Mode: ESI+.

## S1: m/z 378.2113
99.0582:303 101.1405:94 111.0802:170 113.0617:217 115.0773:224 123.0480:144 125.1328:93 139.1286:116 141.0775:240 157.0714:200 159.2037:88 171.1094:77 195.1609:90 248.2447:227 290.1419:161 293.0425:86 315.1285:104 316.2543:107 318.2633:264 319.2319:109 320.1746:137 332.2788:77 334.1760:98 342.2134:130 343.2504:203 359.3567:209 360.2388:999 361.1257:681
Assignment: Ion formula probably C17H32NO8+. A better scan would help confirm this. tR 23.4 min.

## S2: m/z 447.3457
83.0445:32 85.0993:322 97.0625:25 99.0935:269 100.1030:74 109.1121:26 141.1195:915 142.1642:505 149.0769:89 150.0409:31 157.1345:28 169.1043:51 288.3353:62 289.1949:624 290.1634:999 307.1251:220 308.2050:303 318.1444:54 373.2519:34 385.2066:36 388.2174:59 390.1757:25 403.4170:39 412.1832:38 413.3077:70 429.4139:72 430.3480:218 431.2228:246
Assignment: Ion formula probably C28H47O4+. A better scan would help confirm this. Much of the strong signal is not assigned to this ion. tR 23.5 min.

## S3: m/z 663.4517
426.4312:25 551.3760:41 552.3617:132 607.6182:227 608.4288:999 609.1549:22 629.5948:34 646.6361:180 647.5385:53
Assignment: Composition C42H64O4P+; not identified further. A better scan would help confirm this. Much of the strong signal is not assigned to this ion. tR 23.5 min.

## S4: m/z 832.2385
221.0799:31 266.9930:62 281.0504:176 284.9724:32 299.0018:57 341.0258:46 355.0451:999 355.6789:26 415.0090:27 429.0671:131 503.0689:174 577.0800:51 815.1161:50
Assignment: Likely siloxane background ion. A better scan would help confirm this. tR 23.6 min.

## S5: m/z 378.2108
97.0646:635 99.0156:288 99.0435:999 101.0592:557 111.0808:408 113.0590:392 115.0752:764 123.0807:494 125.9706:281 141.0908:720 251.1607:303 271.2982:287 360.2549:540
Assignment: Ion formula probably C17H32NO8+. A better scan would help confirm this. tR 23.6 min.
Peaks: m/z 97.0646 C6H9O+; m/z 99.0435 C5H7O2+; m/z 101.0592 C5H9O2+; m/z 111.0808 C7H11O+; m/z 113.0590 C6H9O2+; m/z 115.0752 C6H11O2+; m/z 123.0807 C8H11O+; m/z 141.0908 C8H13O2+

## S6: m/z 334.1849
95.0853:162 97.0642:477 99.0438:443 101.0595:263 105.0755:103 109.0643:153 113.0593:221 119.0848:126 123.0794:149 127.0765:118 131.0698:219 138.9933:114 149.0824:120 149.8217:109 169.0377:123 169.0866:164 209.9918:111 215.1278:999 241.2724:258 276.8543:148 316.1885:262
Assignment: Ion formula probably C15H28NO7+. The call may need more than this one scan. tR 23.6 min.
Peaks: m/z 95.0853 C7H11+; m/z 97.0642 C6H9O+; m/z 99.0438 C5H7O2+; m/z 101.0595 C5H9O2+; m/z 109.0643 C7H9O+; m/z 113.0593 C6H9O2+; m/z 119.0848 C9H11+; m/z 123.0794 C8H11O+; m/z 131.0698 C6H11O3+; m/z 215.1278 C11H19O4+

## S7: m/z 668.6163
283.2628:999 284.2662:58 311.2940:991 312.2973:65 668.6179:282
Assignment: Ion formula probably C41H82NO5+. tR 23.7 min.
Peaks: m/z 283.2628 C18H35O2+; m/z 311.2940 C20H39O2+; m/z 668.6179 C41H82NO5+ precursor

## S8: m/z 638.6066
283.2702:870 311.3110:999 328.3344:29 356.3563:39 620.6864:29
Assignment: Ion formula probably C40H80NO4+. Much of the strong signal is not assigned to this ion. tR 23.8 min.

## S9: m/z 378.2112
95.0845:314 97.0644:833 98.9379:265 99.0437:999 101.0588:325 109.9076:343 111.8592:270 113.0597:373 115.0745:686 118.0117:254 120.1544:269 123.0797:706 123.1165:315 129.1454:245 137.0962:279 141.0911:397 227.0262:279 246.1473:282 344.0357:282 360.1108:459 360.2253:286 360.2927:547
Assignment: Ion formula probably C17H32NO8+. A better scan would help confirm this. tR 23.8 min.
Peaks: m/z 95.0845 C7H11+; m/z 97.0644 C6H9O+; m/z 99.0437 C5H7O2+; m/z 101.0588 C5H9O2+; m/z 113.0597 C6H9O2+; m/z 115.0745 C6H11O2+; m/z 123.0797 C8H11O+; m/z 123.1165 C9H15+; m/z 137.0962 C9H13O+; m/z 141.0911 C8H13O2+; m/z 246.1473 C15H20NO2+

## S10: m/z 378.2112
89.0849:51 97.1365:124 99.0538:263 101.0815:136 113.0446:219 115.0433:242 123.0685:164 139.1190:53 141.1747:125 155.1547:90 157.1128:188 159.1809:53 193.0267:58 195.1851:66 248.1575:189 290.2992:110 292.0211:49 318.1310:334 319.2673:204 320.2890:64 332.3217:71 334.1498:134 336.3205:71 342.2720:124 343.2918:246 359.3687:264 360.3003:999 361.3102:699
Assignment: Ion formula probably C17H32NO8+. A better scan would help confirm this. tR 23.8 min.

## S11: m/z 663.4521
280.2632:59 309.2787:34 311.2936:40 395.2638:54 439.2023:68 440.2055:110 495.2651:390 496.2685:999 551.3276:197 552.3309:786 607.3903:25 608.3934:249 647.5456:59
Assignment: Likely Tris(2,4-di-tert-butylphenyl)phosphate, CC(C)(C)c1ccc(OP(=O)(Oc2ccc(C(C)(C)C)cc2C(C)(C)C)Oc2ccc(C(C)(C)C)cc2C(C)(C)C)c(C(C)(C)C)c1 (C42H63O4P, [M+H]+). tR 23.8 min.

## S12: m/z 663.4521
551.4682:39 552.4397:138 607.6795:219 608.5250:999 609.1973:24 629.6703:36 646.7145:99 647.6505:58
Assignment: Composition C42H64O4P+; not identified further. A better scan would help confirm this. Much of the strong signal is not assigned to this ion. tR 23.8 min.

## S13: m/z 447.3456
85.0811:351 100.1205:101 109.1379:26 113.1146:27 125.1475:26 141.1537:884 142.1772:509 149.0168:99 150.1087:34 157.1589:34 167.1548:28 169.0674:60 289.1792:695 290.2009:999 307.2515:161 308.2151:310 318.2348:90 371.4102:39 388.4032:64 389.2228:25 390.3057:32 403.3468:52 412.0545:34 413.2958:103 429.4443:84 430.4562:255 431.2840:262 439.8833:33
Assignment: Ion formula probably C28H47O4+. Much of the strong signal is not assigned to this ion. tR 23.8 min.

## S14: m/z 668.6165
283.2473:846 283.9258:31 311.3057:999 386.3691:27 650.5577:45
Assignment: Ion formula probably C41H82NO5+. A better scan would help confirm this. Much of the strong signal is not assigned to this ion. tR 23.9 min.

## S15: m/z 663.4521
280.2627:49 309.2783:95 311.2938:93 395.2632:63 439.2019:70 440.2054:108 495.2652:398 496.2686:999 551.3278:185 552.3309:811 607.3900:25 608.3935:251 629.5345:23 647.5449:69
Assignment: Likely Tris(2,4-di-tert-butylphenyl)phosphate, CC(C)(C)c1ccc(OP(=O)(Oc2ccc(C(C)(C)C)cc2C(C)(C)C)Oc2ccc(C(C)(C)C)cc2C(C)(C)C)c(C(C)(C)C)c1 (C42H63O4P, [M+H]+). tR 23.9 min.

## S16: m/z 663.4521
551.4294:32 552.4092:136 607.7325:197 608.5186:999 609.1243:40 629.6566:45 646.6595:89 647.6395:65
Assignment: Composition C42H64O4P+; not identified further. A better scan would help confirm this. Much of the strong signal is not assigned to this ion. tR 23.9 min.

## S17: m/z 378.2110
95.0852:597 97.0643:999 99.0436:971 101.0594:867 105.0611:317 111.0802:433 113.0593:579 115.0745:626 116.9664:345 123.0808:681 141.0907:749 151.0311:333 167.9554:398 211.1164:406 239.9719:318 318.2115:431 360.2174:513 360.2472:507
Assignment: Ion formula probably C17H32NO8+. A better scan would help confirm this. tR 23.9 min.
Peaks: m/z 95.0852 C7H11+; m/z 97.0643 C6H9O+; m/z 99.0436 C5H7O2+; m/z 101.0594 C5H9O2+; m/z 111.0802 C7H11O+; m/z 113.0593 C6H9O2+; m/z 115.0745 C6H11O2+; m/z 123.0808 C8H11O+; m/z 141.0907 C8H13O2+; m/z 211.1164 C8H19O6+

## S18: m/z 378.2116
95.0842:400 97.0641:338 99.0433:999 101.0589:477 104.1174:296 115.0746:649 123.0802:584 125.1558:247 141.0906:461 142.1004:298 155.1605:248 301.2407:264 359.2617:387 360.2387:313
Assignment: Ion formula probably C17H32NO8+. A better scan would help confirm this. tR 24.1 min.
Peaks: m/z 97.0641 C6H9O+; m/z 99.0433 C5H7O2+; m/z 101.0589 C5H9O2+; m/z 115.0746 C6H11O2+; m/z 123.0802 C8H11O+; m/z 141.0906 C8H13O2+

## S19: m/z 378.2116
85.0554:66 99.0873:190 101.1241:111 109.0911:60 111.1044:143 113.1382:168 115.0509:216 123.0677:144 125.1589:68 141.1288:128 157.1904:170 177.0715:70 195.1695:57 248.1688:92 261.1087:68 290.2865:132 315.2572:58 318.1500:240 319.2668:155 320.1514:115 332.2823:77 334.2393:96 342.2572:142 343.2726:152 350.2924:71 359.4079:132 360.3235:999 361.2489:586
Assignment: Ion formula probably C17H32NO8+. A better scan would help confirm this. tR 24.1 min.

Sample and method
Acquired on: LTQ Velos ETD
Sample: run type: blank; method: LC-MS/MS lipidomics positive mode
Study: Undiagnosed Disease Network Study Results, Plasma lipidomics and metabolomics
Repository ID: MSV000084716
